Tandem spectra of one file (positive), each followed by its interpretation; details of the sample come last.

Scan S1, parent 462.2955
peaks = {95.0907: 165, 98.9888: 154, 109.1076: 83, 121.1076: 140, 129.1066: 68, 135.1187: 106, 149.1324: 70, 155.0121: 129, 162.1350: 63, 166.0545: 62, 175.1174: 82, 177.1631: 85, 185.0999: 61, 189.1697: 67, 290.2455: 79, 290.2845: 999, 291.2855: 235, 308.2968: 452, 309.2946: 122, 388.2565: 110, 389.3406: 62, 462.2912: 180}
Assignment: Tentative composition C23H45NO6P+. A better scan would help confirm this. Observed at 6.5 min.

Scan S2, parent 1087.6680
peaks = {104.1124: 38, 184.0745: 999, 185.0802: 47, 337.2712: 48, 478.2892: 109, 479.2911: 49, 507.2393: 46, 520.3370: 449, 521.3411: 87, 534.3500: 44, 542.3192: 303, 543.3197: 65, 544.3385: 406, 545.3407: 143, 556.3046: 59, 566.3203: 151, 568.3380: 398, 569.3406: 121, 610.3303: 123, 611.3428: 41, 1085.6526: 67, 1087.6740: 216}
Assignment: The ion is C56H101N2O14P2+. A better scan would help confirm this. Much of the strong signal is not assigned to this ion. Observed at 6.3 min.

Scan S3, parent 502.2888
peaks = {104.1107: 264, 120.9715: 54, 135.1198: 61, 136.0764: (57, "C8H10NO+"), 146.0010: (117, "C4H5NO3P+"), 163.0215: 54, 176.9925: (122, "C3H7NaO5P+"), 184.0723: 64, 185.0767: 78, 186.0754: (167, "C8H12NO4+"), 195.0019: 291, 204.9509: (64, "C3H3NaO7P+"), 339.2868: (573, "C19H40NaO3+ (loss of C4H6NO4P)"), 340.2976: 141, 363.2884: (66, "C21H40NaO3+ (loss of C2H6NO4P)"), 367.2771: 59, 379.2479: 59, 441.2368: (106, "C21H39NaO6P+ (loss of C2H7NO)"), 443.2481: 88, 459.2480: (999, "C21H41NaO7P+ (loss of C2H5N)"), 460.2440: (284, "C20H40NNaO7P+ (loss of C3H6)"), 461.2519: 80}
Assignment: Probably LPE 18:1, C23H46NO7P, as [M+Na]+. Confidence 0.78. Observed at 6.8 min.

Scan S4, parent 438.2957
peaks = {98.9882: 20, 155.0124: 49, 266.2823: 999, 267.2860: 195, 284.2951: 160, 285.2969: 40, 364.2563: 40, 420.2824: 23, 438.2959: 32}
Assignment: The ion is C21H45NO6P+. A better scan would help confirm this. Observed at 6.7 min.

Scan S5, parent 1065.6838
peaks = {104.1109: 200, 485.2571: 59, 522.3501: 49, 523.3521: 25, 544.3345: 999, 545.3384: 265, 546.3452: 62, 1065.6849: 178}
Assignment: The ion is C52H104N2NaO14P2+. Much of the strong signal is not assigned to this ion. Observed at 6.8 min.

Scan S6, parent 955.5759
peaks = {337.2722: (339, "C21H37O3+"), 338.2756: 77, 417.2390: 23, 460.2800: 164, 461.2845: 44, 478.2904: 999, 479.2941: 251, 480.2963: 37}
Assignment: Tentative composition C46H89N2O14P2+. Class: Glycerophospholipids. Confidence 0.82. Observed at 6.3 min.

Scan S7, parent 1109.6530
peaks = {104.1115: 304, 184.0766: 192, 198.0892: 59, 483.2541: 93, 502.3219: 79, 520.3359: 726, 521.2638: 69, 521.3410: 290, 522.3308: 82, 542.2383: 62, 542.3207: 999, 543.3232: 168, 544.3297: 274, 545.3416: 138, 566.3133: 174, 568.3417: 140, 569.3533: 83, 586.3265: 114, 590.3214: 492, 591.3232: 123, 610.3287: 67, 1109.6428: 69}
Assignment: Tentative composition C56H100N2NaO14P2+. A better scan would help confirm this. Much of the strong signal is not assigned to this ion. Observed at 6.4 min.

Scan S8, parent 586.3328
peaks = {94.0706: 27, 95.0546: 28, 122.0630: 184, 140.0720: 153, 146.9811: 60, 158.0841: 421, 176.0921: (309, "C7H14NO4+"), 220.0365: (126, "C7H11NO5P+"), 276.0623: (48, "C10H15NO6P+"), 294.0779: 69, 313.2723: (999, "C19H37O3+"), 314.2722: 183, 315.2756: 43, 413.3204: 22, 459.2426: 50, 514.2880: 106, 518.3200: 25, 531.2443: 52, 532.2999: 88}
Assignment: Tentative composition C26H53NO11P+. Confidence 0.72. Observed at 6.5 min.

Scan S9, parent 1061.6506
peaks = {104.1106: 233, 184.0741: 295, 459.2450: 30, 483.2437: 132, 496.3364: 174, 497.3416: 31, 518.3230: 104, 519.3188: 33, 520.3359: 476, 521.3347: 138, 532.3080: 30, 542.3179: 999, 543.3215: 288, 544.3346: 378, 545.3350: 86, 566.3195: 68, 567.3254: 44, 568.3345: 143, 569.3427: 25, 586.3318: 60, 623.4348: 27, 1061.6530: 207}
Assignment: Tentative composition C52H100N2NaO14P2+. Much of the strong signal is not assigned to this ion. Observed at 6.5 min.

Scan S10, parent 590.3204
peaks = {86.1033: 50, 93.0737: 111, 108.0974: 39, 119.0841: 42, 121.1006: (52, "C9H13+"), 129.0739: 43, 131.0876: 54, 146.9844: (999, "C4H4O4P+"), 147.1161: (52, "C11H15+"), 159.1186: 36, 164.9915: (44, "C2H7NaO5P+"), 167.1140: 34, 186.0933: 42, 195.0746: 38, 207.9948: 40, 240.1083: 48, 385.2724: 233, 386.2813: 98, 407.2527: (320, "C18H41NaO6P+ (loss of C12H9NO)"), 408.2592: 75, 531.2447: 236, 532.2609: 40}
Assignment: Tentatively the lipid LPC 22:6 (C30H50NO7P, [M+Na]+). Confidence 0.63. Observed at 6.3 min.

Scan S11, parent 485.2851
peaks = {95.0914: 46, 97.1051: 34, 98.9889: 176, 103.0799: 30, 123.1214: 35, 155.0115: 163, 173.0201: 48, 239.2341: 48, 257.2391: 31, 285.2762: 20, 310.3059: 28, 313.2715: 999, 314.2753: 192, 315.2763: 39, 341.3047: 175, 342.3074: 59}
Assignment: The ion is C22H46O9P+. A better scan would help confirm this. Observed at 7.0 min.

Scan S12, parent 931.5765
peaks = {216.0634: 31, 313.2711: 76, 314.2793: 25, 337.2718: 117, 338.2782: 32, 393.2360: 25, 415.2170: 31, 433.2318: 192, 434.2316: 40, 436.2798: 44, 454.2928: (184, "C21H45NO7P+"), 455.2922: 42, 460.2838: 37, 476.2730: 999, 477.2762: 253, 478.2897: 301, 479.2941: 57}
Assignment: Tentatively the lipid LPC 14:1 (C22H44NO7P, [2M+H]+). Another ion of the same compound would help confirm this. Confidence 0.55. Observed at 6.5 min.

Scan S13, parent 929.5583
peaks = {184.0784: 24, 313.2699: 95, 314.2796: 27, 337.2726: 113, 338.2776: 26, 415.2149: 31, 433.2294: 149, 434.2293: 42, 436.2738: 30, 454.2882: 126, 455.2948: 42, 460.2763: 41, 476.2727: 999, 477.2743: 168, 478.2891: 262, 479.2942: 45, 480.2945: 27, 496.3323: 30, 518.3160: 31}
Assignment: Tentative composition C42H88N2NaO14P2+. Confidence 0.60. Observed at 6.6 min.

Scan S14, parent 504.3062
peaks = {86.0994: 79, 97.1070: 32, 104.1111: 208, 125.0024: 252, 146.9849: (155, "C4H4O4P+"), 148.1188: 31, 159.0766: 34, 175.1316: 32, 184.0740: (999, "C5H15NO4P+"), 185.0745: 34, 228.9419: 36, 258.1101: (46, "C8H21NO6P+"), 271.9845: 73, 313.2699: 124, 363.2939: 57, 381.3225: 29, 459.2485: (131, "C23H40O7P+ (loss of C2H7N)"), 460.2487: 70, 496.3369: 47}
Assignment: Tentative composition C25H47NO7P+. Confidence 0.57. Observed at 6.6 min.

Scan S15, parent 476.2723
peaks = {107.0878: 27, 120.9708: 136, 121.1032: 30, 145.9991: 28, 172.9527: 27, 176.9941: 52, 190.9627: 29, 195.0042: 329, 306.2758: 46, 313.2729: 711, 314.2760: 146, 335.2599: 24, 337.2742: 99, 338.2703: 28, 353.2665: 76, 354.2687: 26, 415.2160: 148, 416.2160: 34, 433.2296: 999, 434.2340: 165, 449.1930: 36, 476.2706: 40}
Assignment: Tentative composition C21H44NNaO7P+. A better scan would help confirm this. Observed at 6.5 min.

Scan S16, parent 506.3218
peaks = {86.1016: 51, 95.0910: 48, 98.9884: 77, 104.1113: 548, 105.1141: 22, 109.1039: 79, 125.0026: 207, 135.1201: 21, 173.0219: (41, "C3H10O6P+"), 173.1367: 22, 184.0737: (999, "C5H15NO4P+"), 195.0002: 54, 216.0638: 25, 291.2698: 22, 313.2675: 37, 335.3080: 23, 337.2711: 238, 365.3034: (119, "C23H41O3+ (loss of C2H8NO4P)"), 366.3091: 50}
Assignment: The ion is C25H49NO7P+. A better scan would help confirm this. Confidence 0.98. Observed at 6.9 min.

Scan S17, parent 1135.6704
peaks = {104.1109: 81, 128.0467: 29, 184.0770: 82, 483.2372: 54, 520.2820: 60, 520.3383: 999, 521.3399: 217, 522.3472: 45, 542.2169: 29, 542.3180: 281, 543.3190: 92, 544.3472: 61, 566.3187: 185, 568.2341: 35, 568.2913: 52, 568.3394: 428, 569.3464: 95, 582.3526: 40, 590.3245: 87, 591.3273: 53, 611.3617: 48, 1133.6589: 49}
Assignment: Tentative composition C60H101N2O14P2+. A better scan would help confirm this. Much of the strong signal is not assigned to this ion. Observed at 6.4 min.

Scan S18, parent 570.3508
peaks = {86.1000: 48, 97.1034: 38, 104.1109: 549, 105.1135: 33, 146.9846: (306, "C4H4O4P+"), 164.9952: 48, 165.1626: 34, 173.0258: 34, 175.1181: 31, 184.0756: (253, "C12H10NO+"), 185.0832: 34, 258.1077: 36, 313.2776: 32, 363.2795: 28, 365.3032: (77, "C21H42NaO3+"), 387.2886: 35, 389.3004: 43, 467.2375: 29, 511.2772: (999, "C25H45NaO7P+ (loss of C3H9N)"), 512.2839: 259, 513.2817: 50, 570.3455: 122}
Assignment: Tentatively the lipid LPC 20:2 (C28H54NO7P, [M+Na]+). Confidence 0.51. Observed at 6.9 min.

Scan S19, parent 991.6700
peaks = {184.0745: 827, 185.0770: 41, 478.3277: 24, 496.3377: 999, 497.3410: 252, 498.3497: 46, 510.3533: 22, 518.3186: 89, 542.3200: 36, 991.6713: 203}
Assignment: The ion is C48H101N2O14P2+. Observed at 6.5 min.

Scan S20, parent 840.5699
peaks = {104.1107: 176, 485.2614: 285, 486.2642: 66, 544.3351: (999, "C26H52NNaO7P+"), 545.3385: 263, 546.3429: 50}
Assignment: Tentatively the lipid PC 36:2;O2 (C44H84NO10P, [M+Na]+). Another ion of the same compound would help confirm this. Confidence 0.65. Observed at 6.8 min.

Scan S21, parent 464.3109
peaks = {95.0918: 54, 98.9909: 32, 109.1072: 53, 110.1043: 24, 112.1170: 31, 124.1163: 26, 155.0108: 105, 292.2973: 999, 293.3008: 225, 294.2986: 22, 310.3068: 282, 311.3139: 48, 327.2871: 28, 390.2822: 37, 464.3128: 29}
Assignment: The ion is C23H47NO6P+. A better scan would help confirm this. Observed at 6.9 min.

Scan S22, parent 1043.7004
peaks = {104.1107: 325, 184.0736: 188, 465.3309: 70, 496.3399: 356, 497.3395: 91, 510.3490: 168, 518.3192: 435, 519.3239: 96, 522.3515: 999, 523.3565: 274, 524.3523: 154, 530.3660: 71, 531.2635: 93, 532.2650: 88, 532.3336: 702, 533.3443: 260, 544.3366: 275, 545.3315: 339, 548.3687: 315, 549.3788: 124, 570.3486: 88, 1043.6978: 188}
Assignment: The ion is C52H105N2O14P2+. A better scan would help confirm this. Much of the strong signal is not assigned to this ion. Observed at 6.9 min.

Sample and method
Organism: Mus musculus
MS platform: maXis 4G
This injection: extract: methanol-water (7:3); treatment: glycocholic acid gavage; material: duodenum
Data set: Bile acids gavage experiment
Keywords: bile acids, mice
